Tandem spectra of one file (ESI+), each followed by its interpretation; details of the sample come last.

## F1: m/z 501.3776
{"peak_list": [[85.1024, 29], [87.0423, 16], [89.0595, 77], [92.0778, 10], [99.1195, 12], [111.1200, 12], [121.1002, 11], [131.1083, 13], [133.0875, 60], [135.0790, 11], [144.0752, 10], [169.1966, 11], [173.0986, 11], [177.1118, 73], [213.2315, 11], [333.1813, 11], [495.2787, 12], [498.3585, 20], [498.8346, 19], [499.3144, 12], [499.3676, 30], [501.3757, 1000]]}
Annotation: Ion formula probably C26H54NaO7+. A better scan would help confirm this. Observed at 6.7 min.

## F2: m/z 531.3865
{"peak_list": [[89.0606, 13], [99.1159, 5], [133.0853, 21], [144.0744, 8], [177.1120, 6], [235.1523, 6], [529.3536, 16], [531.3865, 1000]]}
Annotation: Ion formula probably C27H56NaO8+. A better scan would help confirm this. Observed at 6.7 min.

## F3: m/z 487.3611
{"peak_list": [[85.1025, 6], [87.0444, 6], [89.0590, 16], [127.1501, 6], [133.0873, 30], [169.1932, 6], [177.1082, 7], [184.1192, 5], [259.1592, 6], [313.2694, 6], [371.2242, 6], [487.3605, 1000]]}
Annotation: Ion formula probably C25H52NaO7+. A better scan would help confirm this. Observed at 6.7 min.

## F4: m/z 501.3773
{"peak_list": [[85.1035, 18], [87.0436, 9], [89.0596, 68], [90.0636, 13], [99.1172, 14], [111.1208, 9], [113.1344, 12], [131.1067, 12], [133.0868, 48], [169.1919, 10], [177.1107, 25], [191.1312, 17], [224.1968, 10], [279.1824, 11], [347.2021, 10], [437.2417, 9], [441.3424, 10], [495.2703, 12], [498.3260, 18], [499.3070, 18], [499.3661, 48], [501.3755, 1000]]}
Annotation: Ion formula probably C26H54NaO7+. A better scan would help confirm this. Observed at 6.7 min.

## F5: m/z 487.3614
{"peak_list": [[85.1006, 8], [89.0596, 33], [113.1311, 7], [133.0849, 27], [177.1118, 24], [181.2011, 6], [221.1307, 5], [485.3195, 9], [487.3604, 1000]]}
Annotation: Ion formula probably C25H52NaO7+. Observed at 6.7 min.
Peaks: 487.3604 C25H52NaO7+ precursor | 85.1006 C6H13+
Structure candidates for C25H52O7 [M+Na]+, most likely first: CCCCCCCCCCCCCOCCOCCOCCOCCOCCOCCO 45% | CCCCCCCCCCCCCCCCOCC(O)COCC(O)COCC(O)CO 6% | not listed 49%

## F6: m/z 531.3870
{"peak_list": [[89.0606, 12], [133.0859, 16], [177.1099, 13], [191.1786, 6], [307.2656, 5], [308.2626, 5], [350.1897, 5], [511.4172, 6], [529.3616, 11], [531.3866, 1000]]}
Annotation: Ion formula probably C27H56NaO8+. A better scan would help confirm this. Observed at 6.7 min.

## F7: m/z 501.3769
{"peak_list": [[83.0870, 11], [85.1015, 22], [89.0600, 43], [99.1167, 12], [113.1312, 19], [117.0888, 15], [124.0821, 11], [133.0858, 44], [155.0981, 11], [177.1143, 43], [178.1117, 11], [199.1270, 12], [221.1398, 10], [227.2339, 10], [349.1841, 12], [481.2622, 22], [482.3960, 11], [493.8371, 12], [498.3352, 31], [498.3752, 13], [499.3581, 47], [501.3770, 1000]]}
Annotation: Ion formula probably C26H54NaO7+. A better scan would help confirm this. Observed at 6.7 min.

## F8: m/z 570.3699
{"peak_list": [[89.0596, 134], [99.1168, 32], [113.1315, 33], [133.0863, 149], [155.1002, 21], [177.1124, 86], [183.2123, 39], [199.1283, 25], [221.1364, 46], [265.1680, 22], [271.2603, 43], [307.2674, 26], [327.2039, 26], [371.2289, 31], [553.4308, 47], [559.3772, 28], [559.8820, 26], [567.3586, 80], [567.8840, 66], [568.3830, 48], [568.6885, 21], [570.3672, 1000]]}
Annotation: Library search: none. No confident formula. Fragments with one fitting formula: 133.0863 C6H13O3+, 99.1168 C7H15+, 89.0596 C4H9O2+. Possible markers: 133.0863 (polyethylene glycol unit), 89.0596 (polyethylene glycol unit). Observed at 6.7 min.

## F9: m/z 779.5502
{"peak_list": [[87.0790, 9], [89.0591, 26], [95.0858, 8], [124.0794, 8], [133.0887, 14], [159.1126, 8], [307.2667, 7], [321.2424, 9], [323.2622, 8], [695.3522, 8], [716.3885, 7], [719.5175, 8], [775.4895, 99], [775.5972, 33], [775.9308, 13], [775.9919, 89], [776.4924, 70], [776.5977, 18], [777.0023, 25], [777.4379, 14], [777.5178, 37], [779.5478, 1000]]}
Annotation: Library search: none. No confident formula. Fragments with one fitting formula: 159.1126 C7H15N2O2+, 95.0858 C7H11+, 89.0591 C4H9O2+. Possible markers: 89.0591 (polyethylene glycol unit). Observed at 6.7 min.

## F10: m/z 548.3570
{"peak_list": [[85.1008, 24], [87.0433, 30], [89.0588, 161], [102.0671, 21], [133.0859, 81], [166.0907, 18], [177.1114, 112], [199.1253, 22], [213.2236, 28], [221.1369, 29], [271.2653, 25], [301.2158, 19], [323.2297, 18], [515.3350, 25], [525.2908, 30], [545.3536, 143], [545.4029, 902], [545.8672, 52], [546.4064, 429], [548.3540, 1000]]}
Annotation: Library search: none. No confident formula. Fragments with one fitting formula: 133.0859 C6H13O3+, 89.0588 C4H9O2+. Possible markers: 89.0588 (polyethylene glycol unit). Observed at 6.7 min.

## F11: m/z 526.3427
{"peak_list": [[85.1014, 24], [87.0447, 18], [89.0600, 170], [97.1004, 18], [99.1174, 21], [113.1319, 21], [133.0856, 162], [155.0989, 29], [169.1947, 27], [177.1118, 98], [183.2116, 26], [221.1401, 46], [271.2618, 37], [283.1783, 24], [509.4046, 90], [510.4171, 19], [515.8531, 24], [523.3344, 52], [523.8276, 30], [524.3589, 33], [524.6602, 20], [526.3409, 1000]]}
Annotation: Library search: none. No confident formula. Fragments with one fitting formula: 169.1947 C12H25+, 133.0856 C6H13O3+, 113.1319 C8H17+, 97.1004 C7H13+, 89.0600 C4H9O2+, 85.1014 C6H13+. Possible markers: 133.0856 (polyethylene glycol unit), 89.0600 (polyethylene glycol unit). Observed at 6.8 min.

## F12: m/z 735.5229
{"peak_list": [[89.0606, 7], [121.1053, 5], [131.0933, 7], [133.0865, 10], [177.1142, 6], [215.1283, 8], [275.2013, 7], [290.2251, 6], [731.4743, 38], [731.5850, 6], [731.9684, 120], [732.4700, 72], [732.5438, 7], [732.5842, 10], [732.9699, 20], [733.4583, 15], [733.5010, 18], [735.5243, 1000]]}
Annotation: Ion formula probably C37H76NaO12+. Another ion of the same compound would help confirm this. Observed at 6.8 min.

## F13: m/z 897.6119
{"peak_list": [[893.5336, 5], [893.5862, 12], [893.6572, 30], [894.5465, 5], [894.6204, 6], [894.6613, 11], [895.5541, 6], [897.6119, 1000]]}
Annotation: Ion formula probably C44H90NaO16+. Another ion of the same compound would help confirm this. Observed at 6.8 min.

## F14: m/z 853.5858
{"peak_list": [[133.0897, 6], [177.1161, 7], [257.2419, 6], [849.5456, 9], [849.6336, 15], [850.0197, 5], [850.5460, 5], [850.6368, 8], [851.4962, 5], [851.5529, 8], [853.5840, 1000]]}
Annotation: Ion formula probably C42H86NaO15+. Another ion of the same compound would help confirm this. Observed at 6.8 min.

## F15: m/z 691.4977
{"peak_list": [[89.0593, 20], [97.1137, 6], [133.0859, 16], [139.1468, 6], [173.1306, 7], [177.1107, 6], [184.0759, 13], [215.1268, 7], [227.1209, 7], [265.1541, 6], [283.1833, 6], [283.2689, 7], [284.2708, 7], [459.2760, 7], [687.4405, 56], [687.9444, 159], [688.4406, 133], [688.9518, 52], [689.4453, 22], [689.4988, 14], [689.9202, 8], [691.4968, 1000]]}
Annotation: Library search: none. No confident formula. Fragments with one fitting formula: 133.0859 C6H13O3+, 89.0593 C4H9O2+. Observed at 6.8 min.

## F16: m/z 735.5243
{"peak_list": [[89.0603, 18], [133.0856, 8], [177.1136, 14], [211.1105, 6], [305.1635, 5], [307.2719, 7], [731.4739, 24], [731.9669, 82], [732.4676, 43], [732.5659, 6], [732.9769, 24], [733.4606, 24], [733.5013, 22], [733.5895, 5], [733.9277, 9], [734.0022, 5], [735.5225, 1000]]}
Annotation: Ion formula probably C37H76NaO12+. Another ion of the same compound would help confirm this. Observed at 6.8 min.

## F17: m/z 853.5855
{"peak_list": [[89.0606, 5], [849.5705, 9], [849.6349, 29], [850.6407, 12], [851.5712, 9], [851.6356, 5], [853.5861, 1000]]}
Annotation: Ion formula probably C42H86NaO15+. Another ion of the same compound would help confirm this. Observed at 6.8 min.

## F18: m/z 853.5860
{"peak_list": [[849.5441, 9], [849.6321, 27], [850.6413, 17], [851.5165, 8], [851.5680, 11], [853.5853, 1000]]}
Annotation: Ion formula probably C42H86NaO15+. Another ion of the same compound would help confirm this. Observed at 6.8 min.

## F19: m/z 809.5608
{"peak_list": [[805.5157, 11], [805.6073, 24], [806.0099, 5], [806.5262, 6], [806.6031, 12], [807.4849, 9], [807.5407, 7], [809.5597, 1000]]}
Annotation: Ion formula probably C43H83KN2O7P+. Another ion of the same compound would help confirm this. Observed at 6.8 min.

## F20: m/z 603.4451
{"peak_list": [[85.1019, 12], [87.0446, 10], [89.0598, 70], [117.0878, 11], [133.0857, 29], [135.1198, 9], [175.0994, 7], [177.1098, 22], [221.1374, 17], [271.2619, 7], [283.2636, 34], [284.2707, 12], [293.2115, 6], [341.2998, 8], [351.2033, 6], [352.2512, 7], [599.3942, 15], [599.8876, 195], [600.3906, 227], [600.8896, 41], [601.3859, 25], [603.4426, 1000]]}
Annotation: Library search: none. No confident formula. Fragments with one fitting formula: 133.0857 C6H13O3+, 89.0598 C4H9O2+. Possible markers: 89.0598 (polyethylene glycol unit). Observed at 6.8 min.

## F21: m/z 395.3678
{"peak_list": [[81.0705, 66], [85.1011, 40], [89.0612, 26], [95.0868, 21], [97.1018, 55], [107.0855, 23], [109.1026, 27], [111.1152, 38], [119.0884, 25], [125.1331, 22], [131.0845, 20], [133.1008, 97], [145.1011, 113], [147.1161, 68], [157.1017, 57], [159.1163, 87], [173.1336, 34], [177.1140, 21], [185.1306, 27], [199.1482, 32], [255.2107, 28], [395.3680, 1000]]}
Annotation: Ion formula probably C29H47+. Class: Steroids and steroid derivatives. Observed at 6.9 min.
Peaks: 395.3680 C29H47+ precursor | 255.2107 C19H27+ | 199.1482 C15H19+ | 159.1163 C12H15+ | 157.1017 C12H13+ | 147.1161 C11H15+ | 145.1011 C11H13+ | 133.1008 C10H13+ | 131.0845 C10H11+ | 125.1331 C9H17+ | 107.0855 C8H11+ | 97.1018 C7H13+ | 85.1011 C6H13+ | 81.0705 C6H9+
Structure candidates, most likely first: Ikshusterol, CCC(CCC(C)C1CCC2C3C(O)C=C4CC(O)CCC4(C)C3CCC12C)C(C)C as [M+H-2H2O]+ 19% | Stigmast-4-ene-3,6-diol, CCC(CCC(C)C1CCC2C3CC(O)C4=CC(O)CCC4(C)C3CCC12C)C(C)C as [M+H-2H2O]+ 4% | CCC(CCC(C)C1CCC2C3C=CC4=CC=CCC4(C)C3CCC12C)C(C)C as [M+H]+ 4% | not listed 73%

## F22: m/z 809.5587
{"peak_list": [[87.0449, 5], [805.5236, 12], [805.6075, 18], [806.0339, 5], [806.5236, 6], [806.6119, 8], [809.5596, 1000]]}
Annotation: Ion formula probably C43H83KN2O7P+. Another ion of the same compound would help confirm this. Observed at 6.9 min.
